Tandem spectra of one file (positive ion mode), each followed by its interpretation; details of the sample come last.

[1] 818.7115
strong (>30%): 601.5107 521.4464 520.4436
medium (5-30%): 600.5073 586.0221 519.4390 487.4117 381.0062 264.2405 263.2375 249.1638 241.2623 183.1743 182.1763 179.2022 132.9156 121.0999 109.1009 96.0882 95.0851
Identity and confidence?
Ion formula C51H94NO6+; adduct and structure open. What was isolated is the M+2 isotope of that ion. RT = 26.0 min

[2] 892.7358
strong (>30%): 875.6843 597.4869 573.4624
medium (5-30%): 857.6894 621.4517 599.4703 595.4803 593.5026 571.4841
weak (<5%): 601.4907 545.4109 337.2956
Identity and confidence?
Ion formula C57H98NO6+; adduct and structure open. This scan alone may not settle the call. RT = 26.0 min

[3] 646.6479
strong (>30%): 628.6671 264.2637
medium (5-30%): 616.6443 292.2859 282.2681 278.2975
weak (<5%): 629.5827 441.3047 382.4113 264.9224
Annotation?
Ion formula C43H84NO2+; adduct and structure open. This scan alone may not settle the call. Much of the strong signal is not assigned to this ion. RT = 25.6 min

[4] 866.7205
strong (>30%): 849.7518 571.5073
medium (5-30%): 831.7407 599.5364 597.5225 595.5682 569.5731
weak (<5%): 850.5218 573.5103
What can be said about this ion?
Tentative composition C55H96NO6+. Much of the strong signal is not assigned to this ion. RT = 25.7 min

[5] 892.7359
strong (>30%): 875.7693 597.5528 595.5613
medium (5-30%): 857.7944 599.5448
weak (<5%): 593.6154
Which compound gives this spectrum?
Tentative composition C57H98NO6+. Much of the strong signal is not assigned to this ion. RT = 25.8 min

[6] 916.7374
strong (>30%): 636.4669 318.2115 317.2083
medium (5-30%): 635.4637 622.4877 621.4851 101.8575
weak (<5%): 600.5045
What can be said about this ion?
Tentative composition C59H98NO6+. RT = 25.6 min

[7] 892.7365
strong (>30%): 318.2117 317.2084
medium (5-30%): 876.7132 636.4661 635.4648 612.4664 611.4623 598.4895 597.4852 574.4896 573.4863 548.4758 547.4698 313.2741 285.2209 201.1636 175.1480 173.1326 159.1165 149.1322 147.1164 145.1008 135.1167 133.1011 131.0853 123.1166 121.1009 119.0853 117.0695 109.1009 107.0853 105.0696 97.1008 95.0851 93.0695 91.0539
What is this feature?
Ion formula C57H98NO6+; adduct and structure open. RT = 26.1 min

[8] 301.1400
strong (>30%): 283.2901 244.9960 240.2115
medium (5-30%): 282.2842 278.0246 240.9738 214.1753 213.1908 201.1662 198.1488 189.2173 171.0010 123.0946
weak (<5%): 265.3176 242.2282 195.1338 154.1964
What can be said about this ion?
Ion formula C16H22NaO4+; adduct and structure open. This ion alone may not settle the call. RT = 25.4 min

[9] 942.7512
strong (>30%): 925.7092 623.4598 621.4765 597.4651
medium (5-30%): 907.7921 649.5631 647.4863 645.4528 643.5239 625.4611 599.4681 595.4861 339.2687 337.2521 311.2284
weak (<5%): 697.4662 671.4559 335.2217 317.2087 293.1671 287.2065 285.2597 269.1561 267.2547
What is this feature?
Ion formula C61H100NO6+; adduct and structure open. RT = 26.1 min

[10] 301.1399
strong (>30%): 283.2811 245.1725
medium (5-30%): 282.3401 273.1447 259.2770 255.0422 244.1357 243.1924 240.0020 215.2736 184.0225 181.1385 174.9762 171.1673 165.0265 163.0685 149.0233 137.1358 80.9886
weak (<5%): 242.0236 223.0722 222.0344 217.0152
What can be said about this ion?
Losses from the precursor: CO to 273.1447. Tentative composition C16H22NaO4+. This scan alone may not settle the call. RT = 25.9 min

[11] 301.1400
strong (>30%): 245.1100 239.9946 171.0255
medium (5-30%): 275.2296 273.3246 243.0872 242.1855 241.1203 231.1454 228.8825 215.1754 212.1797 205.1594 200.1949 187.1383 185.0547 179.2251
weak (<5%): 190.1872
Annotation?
Losses from the precursor: C2H4O2 to 241.1203. Tentative composition C16H22NaO4+. This scan alone may not settle the call. RT = 26.0 min

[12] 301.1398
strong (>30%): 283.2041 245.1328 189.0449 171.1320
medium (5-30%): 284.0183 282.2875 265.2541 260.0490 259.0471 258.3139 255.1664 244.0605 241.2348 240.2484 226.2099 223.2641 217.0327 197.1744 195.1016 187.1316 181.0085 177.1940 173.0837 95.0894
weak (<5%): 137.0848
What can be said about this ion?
Ion formula C16H22NaO4+; adduct and structure open. This ion alone may not settle the call. RT = 25.2 min

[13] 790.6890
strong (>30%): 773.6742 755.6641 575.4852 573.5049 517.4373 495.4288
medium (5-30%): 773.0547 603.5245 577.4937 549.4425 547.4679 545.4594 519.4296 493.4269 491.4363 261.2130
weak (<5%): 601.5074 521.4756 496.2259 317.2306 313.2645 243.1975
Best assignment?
Ion formula C49H92NO6+; adduct and structure open. RT = 26.1 min

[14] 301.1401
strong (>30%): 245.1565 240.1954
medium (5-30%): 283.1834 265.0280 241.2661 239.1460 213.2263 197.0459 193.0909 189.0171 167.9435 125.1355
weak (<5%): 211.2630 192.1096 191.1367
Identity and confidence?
Tentative composition C16H22NaO4+. This scan alone may not settle the call. RT = 25.7 min

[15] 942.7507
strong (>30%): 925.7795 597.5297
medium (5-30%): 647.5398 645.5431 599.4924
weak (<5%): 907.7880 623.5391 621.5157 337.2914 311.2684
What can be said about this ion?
Tentative composition C61H100NO6+. Likely class: Glycerolipids. This scan alone may not settle the call. RT = 25.9 min

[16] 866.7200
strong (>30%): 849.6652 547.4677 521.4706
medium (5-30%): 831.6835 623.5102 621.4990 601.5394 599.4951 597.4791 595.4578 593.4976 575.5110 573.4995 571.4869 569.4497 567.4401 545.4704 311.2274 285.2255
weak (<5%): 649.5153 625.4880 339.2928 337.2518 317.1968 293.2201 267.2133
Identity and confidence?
Fragment formulas: 831.6835 C55H91O5+, 601.5394 C36H73O6+, 545.4704 C39H61O+, 521.4706 C37H61O+. Ion C55H96NO6+, likely [M+NH4]+ of C55H92O6; structure open. RT = 26.1 min

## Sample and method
Organism or sample type: Homo sapiens
Study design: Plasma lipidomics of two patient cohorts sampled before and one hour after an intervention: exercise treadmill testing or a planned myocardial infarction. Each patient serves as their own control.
Preparation in this study: Modified Folch chloroform/methanol extraction of 25 µL plasma; reversed-phase CSH C18 LC with positive ESI on an LTQ Orbitrap Velos; Agilent 6560 IM-QTOF also used.
Extract: modified Folch chloroform/methanol
Method: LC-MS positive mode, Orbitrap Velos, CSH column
Material: plasma
Project: From prevention to disease perturbations: A multi-omic assessment of exercise and myocardial infarctions
Accession: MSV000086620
